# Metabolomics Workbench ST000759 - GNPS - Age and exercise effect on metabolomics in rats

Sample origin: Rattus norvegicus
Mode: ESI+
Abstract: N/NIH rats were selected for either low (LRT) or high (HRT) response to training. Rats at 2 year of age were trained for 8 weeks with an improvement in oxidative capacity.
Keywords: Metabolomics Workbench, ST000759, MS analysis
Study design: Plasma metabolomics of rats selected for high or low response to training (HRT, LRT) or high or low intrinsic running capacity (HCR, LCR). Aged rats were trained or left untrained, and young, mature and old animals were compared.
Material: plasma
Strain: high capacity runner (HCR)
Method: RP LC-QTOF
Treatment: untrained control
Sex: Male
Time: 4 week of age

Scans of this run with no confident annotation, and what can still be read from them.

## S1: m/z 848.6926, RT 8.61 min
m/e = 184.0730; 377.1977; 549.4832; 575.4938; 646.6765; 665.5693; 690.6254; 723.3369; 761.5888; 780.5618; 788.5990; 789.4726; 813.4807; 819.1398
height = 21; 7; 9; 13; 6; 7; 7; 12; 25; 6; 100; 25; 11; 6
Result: Ion formula C49H95NNaO8+; adduct and structure open. This ion alone may not settle the call.

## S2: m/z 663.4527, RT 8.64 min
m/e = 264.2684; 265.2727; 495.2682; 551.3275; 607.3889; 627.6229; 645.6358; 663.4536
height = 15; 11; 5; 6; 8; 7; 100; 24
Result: Tentative composition C42H64O4P+. This spectrum alone may not be enough to confirm it. Some main peaks are unassigned, so the spectrum may be mixed.

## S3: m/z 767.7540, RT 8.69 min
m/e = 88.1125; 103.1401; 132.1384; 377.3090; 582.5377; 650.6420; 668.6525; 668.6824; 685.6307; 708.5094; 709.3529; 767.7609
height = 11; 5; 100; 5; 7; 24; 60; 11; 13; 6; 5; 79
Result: By mass alone: 132.1384 C7H18NO+, 88.1125 C5H14N+. Formula: undetermined. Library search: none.

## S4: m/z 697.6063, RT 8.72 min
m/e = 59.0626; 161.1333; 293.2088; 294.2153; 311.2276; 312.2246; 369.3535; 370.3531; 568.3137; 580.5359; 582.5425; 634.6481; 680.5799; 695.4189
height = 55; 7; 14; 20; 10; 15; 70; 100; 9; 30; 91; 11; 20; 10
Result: Ion formula C41H81N2O6+; adduct and structure open. This ion alone may not settle the call.

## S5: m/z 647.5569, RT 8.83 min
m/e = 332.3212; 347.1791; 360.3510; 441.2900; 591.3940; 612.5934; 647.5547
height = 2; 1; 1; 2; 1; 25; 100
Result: Tentative composition C39H76NaO5+.

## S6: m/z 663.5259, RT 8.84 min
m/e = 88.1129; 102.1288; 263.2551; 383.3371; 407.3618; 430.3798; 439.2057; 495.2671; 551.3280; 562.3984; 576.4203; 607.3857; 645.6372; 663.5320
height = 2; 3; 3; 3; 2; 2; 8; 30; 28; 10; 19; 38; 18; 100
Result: Tentative composition C39H76KO5+. This ion alone may not settle the call.

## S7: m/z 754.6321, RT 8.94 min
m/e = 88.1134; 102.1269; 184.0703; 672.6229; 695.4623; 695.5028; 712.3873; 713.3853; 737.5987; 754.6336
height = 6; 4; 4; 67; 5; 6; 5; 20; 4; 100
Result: By mass alone: 102.1269 C6H16N+. Tentative formulas, best first: C48H84NO5+ (score 0.11, explains 34%). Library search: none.

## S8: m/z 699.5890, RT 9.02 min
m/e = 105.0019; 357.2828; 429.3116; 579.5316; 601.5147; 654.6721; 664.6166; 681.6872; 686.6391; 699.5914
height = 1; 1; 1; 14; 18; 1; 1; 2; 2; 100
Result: Likely inorganic or metal-containing ion. (p = 0.80)

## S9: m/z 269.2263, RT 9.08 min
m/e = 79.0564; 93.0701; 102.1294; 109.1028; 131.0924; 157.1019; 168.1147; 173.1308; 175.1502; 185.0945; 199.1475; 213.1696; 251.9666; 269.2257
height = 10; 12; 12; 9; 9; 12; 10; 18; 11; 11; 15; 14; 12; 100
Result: Tentative composition C20H29+.

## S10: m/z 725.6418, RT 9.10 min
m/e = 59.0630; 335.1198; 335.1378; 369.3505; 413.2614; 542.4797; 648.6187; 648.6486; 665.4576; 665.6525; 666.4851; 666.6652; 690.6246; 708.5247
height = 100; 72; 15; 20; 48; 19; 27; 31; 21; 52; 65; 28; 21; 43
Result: Tentative composition C43H85N2O6+. This ion alone may not settle the call.

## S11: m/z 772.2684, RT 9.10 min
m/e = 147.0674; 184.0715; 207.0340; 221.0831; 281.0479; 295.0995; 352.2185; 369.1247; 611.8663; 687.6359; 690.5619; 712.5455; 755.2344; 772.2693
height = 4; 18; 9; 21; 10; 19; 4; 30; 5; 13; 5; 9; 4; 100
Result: Likely siloxane background ion. (p = 0.95)

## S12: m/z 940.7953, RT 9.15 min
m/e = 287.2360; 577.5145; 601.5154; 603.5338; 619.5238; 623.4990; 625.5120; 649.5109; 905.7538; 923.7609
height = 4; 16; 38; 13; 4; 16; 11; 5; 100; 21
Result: Tentative composition C59H106NO7+. A better scan would help confirm this.

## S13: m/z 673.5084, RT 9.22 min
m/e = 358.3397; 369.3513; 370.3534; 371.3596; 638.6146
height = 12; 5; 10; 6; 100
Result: Likely inorganic or metal-containing ion. (p = 0.80)

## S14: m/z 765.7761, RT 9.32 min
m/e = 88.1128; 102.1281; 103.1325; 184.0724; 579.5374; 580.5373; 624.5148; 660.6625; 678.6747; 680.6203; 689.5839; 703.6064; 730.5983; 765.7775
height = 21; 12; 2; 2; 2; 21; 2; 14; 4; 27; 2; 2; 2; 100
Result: By mass alone: 102.1281 C6H16N+, 88.1128 C5H14N+. Formula: undetermined. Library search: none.

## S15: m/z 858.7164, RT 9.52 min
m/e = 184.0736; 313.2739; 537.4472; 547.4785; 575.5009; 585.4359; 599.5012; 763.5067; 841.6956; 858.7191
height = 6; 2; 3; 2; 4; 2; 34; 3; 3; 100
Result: Tentative composition C53H96NO7+. This ion alone may not settle the call. (p = 0.61)
